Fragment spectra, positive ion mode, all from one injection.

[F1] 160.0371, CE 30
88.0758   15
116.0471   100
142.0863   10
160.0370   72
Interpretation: C7H7NNaO2+; most likely C7H7NO2 as [M+Na]+. No structure assigned.
Fragment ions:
160.0370 precursor
116.0471 C6H7NNa+
Structure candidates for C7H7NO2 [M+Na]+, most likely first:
18% 6-methylpyridine-2-carboxylic acid, Cc1cccc(C(=O)O)n1
9% 3-Methylpicolinic acid, Cc1cccnc1C(=O)O
4% 4-methylpyridine-2-carboxylic acid, Cc1ccnc(C(=O)O)c1
69% not listed

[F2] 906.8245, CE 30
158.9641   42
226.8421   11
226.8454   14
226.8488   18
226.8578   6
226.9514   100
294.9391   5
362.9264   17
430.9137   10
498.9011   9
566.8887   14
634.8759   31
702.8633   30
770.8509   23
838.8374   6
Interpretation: Probably not a sample metabolite as such: salt cluster ion, C13H13O26Na14+.

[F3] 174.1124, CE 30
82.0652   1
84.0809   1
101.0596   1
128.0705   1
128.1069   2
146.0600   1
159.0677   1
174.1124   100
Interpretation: C8H16NO3+; most likely C8H15NO3 as [M+H]+. No structure assigned.
Fragment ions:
174.1124 precursor
128.1069 C7H14NO+
128.0705 C6H10NO2+
101.0596 C5H9O2+
84.0809 C5H10N+
82.0652 C5H8N+

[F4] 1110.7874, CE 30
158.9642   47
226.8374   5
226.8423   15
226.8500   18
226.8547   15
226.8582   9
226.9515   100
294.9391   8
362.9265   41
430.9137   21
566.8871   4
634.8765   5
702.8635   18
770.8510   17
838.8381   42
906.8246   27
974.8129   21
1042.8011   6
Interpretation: Probably not a sample metabolite as such: salt cluster ion, C16H12O28F6Na15+.

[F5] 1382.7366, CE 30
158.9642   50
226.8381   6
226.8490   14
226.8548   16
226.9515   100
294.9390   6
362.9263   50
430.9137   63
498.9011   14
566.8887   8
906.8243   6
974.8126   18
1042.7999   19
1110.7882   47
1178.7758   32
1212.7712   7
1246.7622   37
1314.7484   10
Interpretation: Probably not a sample metabolite as such: salt cluster ion, C20O20F30Na11+.

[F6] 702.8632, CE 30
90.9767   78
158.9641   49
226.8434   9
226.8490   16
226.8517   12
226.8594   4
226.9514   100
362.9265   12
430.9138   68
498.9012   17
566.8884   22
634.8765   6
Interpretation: Probably not a sample metabolite as such: salt cluster ion, C10H10O20Na11+.

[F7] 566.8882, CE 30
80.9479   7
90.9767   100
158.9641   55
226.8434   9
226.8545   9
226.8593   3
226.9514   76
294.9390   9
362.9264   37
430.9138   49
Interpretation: Reads as inorganic or metal-containing ion.

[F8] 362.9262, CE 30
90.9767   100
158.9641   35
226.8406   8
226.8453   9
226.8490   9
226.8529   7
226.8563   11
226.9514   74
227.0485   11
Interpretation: Reads as inorganic or metal-containing ion.

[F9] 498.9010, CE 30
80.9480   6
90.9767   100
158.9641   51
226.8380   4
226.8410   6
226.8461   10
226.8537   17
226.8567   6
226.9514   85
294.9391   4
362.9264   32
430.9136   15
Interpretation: Reads as inorganic or metal-containing ion.

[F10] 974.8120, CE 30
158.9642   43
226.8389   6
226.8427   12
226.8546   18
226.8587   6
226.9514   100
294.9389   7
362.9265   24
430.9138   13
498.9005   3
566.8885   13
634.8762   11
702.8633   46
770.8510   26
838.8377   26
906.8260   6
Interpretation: Probably not a sample metabolite as such: salt cluster ion, C14H14O28Na15+.

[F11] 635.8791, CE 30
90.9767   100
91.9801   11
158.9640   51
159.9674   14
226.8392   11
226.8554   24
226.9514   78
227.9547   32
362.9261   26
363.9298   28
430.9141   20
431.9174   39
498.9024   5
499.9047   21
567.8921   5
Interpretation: Reads as inorganic or metal-containing ion.

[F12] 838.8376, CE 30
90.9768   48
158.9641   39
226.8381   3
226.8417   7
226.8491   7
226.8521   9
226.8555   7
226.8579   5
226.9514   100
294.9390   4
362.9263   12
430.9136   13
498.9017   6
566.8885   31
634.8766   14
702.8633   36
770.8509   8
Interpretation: Probably not a sample metabolite as such: salt cluster ion, C9H16O25P2Na11+.

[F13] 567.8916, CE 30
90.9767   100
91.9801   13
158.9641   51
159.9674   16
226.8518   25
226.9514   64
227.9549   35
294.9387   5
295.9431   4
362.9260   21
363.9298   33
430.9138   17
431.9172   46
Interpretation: Reads as inorganic or metal-containing ion.

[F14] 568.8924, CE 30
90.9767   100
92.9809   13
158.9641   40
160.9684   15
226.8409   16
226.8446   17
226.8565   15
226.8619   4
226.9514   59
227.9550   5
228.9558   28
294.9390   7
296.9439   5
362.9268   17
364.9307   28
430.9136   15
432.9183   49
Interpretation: Reads as inorganic or metal-containing ion.

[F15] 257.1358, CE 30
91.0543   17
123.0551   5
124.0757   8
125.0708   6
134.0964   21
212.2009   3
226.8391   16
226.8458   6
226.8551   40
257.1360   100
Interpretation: Tentative composition C9H17N6O3+. This ion alone may not settle the call.

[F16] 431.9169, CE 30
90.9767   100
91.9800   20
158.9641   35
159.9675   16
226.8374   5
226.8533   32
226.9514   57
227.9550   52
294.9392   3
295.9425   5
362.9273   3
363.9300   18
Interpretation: Reads as inorganic or metal-containing ion.

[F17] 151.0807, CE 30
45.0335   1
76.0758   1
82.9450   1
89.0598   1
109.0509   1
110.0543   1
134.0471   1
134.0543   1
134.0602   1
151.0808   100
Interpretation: Ion formula C6H8N5+; adduct and structure open. The selected precursor is its M+1 isotope peak.

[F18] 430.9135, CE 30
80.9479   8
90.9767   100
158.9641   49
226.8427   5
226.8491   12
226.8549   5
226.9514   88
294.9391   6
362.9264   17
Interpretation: Reads as inorganic or metal-containing ion.

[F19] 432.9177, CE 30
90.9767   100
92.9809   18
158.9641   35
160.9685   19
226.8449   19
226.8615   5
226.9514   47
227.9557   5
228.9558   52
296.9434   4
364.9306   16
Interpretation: Reads as inorganic or metal-containing ion.

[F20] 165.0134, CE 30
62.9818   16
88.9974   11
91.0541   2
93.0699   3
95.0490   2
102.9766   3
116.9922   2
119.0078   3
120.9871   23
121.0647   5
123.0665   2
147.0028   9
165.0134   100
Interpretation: Mass differences fit H2O to 147.0028, CH2O2 to 119.0078. Formula: undetermined. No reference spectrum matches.

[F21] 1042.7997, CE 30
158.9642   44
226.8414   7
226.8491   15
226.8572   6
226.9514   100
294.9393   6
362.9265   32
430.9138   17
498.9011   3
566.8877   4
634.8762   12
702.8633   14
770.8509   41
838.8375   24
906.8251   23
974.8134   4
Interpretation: Probably not a sample metabolite as such: salt cluster ion, C12H19O31P2Na14+.

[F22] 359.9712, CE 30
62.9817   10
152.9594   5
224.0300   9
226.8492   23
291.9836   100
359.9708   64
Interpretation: Reads as inorganic or metal-containing ion.

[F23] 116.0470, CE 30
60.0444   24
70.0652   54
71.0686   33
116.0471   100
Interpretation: Tentative composition C6H7NNa+. May be an in-source fragment.

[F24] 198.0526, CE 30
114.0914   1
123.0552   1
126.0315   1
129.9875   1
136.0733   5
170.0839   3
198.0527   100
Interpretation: Low-mass fragments fit 123.0552 C6H7N2O+, 114.0914 C6H12NO+. Formula: undetermined. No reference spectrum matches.

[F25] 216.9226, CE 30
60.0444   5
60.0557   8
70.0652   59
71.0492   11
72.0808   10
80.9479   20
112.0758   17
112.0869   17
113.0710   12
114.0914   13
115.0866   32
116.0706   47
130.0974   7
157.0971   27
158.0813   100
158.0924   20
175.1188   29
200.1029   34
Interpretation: Formula: undetermined. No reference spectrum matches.
